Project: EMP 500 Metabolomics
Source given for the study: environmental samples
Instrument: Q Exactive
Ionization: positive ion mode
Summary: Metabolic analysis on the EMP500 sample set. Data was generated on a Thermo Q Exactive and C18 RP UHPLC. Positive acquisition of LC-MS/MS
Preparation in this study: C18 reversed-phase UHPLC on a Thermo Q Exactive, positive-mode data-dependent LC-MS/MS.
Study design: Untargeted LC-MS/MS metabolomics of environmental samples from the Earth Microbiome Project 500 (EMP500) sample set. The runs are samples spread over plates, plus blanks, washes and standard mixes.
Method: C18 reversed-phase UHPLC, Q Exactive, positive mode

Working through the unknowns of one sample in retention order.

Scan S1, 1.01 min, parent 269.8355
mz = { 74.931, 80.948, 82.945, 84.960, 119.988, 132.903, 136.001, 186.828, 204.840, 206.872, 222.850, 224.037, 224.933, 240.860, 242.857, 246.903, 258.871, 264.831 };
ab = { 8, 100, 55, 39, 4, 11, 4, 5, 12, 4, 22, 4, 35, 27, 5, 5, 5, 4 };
Likely inorganic or metal-containing ion. Confidence 0.65.

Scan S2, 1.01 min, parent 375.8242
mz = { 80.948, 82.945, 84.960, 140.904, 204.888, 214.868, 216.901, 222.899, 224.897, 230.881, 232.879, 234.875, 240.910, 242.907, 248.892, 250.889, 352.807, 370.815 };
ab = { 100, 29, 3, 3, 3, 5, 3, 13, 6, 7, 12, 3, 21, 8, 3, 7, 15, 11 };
Likely inorganic or metal-containing ion. Confidence 0.65.

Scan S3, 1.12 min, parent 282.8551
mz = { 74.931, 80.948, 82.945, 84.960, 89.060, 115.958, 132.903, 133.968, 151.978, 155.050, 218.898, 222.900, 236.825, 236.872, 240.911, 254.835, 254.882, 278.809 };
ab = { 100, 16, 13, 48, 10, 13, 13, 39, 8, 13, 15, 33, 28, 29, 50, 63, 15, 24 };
Likely inorganic or metal-containing ion. Confidence 0.65.

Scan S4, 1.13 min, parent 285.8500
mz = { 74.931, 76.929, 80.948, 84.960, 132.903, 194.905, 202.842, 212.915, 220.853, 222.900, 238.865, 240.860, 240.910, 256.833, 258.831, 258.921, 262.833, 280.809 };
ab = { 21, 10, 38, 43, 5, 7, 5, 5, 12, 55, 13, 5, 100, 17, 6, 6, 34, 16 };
Likely inorganic or metal-containing ion. Confidence 0.65.

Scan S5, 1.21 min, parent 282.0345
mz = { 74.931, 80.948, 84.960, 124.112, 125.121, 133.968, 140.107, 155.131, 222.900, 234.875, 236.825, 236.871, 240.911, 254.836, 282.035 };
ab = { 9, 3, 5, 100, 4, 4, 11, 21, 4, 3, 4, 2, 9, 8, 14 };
Likely inorganic or metal-containing ion. Confidence 0.65.

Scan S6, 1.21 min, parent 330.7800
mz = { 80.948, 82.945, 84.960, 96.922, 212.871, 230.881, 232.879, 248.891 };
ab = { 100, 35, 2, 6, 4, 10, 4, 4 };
Likely inorganic or metal-containing ion. Confidence 0.80.

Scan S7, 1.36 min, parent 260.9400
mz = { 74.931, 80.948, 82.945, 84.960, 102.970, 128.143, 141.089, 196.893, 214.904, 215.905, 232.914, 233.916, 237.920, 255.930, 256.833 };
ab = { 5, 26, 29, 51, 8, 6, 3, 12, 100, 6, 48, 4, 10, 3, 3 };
Likely inorganic or metal-containing ion. Confidence 0.80.

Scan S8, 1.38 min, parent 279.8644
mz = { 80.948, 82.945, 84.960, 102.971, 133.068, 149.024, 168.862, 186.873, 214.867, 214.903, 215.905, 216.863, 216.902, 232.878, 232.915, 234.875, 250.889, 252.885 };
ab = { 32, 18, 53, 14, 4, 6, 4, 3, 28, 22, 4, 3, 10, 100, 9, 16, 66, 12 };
Likely inorganic or metal-containing ion. Confidence 0.80.

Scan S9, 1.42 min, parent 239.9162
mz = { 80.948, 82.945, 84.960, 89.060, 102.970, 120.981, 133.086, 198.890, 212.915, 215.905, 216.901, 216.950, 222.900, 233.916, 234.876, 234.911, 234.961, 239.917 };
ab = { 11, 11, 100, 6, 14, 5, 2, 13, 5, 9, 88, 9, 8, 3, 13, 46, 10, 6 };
Likely inorganic or metal-containing ion. Confidence 0.80.

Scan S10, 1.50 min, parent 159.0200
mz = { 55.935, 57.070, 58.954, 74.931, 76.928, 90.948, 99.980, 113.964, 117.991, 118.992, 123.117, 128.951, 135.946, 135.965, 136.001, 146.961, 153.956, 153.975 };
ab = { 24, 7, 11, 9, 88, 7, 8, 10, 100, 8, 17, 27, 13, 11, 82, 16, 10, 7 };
Likely inorganic or metal-containing ion. Confidence 0.80.

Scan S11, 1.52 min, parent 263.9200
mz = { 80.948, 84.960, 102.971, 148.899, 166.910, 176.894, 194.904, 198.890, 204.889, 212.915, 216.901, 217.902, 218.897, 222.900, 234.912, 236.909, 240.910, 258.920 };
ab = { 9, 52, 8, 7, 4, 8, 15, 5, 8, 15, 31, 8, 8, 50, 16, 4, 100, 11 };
Likely inorganic or metal-containing ion. Confidence 0.80.

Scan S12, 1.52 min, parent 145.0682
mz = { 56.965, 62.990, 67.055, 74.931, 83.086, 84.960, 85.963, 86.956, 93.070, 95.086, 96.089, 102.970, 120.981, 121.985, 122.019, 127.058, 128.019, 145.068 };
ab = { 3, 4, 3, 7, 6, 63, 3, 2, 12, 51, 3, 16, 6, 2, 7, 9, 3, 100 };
The ion is C7H13OS+. This scan alone may not settle the call.

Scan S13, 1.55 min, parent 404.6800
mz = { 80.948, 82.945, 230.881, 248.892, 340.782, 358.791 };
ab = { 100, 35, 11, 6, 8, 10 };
Likely inorganic or metal-containing ion. Confidence 0.65.

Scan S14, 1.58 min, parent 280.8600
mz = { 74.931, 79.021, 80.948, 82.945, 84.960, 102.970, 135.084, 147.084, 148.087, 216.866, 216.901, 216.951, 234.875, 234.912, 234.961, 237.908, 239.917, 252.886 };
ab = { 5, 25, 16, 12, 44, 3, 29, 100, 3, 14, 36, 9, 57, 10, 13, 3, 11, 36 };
Likely inorganic or metal-containing ion. Confidence 0.80.

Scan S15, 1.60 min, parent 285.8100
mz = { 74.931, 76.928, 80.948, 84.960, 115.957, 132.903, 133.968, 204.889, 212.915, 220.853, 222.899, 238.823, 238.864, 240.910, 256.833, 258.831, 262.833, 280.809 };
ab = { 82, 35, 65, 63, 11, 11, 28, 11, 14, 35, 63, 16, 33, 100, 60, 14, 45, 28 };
Likely inorganic or metal-containing ion. Confidence 0.80.

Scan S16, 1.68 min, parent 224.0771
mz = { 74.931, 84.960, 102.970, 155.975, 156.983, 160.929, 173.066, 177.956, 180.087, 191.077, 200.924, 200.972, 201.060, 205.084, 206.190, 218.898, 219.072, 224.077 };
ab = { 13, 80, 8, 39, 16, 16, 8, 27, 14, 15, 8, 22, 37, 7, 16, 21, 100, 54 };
Losses from the precursor: CO2 to 180.087.

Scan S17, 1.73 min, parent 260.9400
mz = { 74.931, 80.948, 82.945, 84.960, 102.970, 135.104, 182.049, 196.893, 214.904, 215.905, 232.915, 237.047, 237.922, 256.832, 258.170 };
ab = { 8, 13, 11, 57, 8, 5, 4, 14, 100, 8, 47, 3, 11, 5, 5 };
Likely inorganic or metal-containing ion. Confidence 0.80.

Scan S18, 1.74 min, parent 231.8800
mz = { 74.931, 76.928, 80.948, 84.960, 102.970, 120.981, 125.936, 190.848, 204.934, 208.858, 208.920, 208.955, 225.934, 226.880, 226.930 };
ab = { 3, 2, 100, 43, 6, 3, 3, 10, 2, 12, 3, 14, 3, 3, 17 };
Likely inorganic or metal-containing ion. Confidence 0.80.

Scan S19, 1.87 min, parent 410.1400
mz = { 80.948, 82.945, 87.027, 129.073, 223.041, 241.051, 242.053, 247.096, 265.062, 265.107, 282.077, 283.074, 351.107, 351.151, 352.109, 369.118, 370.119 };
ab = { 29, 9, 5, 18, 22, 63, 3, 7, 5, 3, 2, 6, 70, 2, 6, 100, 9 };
Formula candidates: C21H25NNaO4S+ (score 0.10, explains 77%).

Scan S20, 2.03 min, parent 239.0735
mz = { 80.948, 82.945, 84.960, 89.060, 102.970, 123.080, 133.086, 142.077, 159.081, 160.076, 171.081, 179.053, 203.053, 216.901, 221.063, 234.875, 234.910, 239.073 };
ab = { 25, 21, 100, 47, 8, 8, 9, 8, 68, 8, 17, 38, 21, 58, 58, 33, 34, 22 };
Losses from the precursor: H2O to 221.063, 2 H2O to 203.053, C2H4O2 to 179.053.

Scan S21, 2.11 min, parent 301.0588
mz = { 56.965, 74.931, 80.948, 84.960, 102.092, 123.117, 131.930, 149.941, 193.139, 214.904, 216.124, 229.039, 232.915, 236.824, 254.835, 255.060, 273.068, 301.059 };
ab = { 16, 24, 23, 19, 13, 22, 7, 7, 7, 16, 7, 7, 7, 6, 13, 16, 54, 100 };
No annotation.

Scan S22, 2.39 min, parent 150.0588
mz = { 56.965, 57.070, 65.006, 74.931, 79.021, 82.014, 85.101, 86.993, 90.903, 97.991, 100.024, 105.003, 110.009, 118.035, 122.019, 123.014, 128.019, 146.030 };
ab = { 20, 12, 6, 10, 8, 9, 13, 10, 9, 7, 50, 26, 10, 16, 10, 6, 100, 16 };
No annotation.

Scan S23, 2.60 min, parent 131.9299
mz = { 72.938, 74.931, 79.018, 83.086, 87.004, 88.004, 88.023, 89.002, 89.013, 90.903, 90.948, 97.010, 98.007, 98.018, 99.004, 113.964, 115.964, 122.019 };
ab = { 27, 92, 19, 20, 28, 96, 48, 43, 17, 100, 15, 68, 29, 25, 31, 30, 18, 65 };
No confident match or formula.

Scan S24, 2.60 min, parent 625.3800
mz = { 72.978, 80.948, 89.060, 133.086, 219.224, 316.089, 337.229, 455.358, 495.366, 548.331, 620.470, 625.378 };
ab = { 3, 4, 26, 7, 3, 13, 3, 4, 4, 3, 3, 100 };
Unassigned.

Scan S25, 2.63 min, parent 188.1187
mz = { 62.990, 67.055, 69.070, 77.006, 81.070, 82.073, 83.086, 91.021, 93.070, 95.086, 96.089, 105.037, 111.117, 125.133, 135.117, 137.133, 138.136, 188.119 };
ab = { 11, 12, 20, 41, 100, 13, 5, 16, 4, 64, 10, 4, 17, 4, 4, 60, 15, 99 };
Ion formula probably C11H14N3+. Confidence 0.58.
Peak formulas, by exact mass: m/z 188.119 precursor; m/z 95.086 C7H11+; m/z 83.086 C6H11+; m/z 81.070 C6H9+; m/z 69.070 C5H9+; m/z 67.055 C5H7+
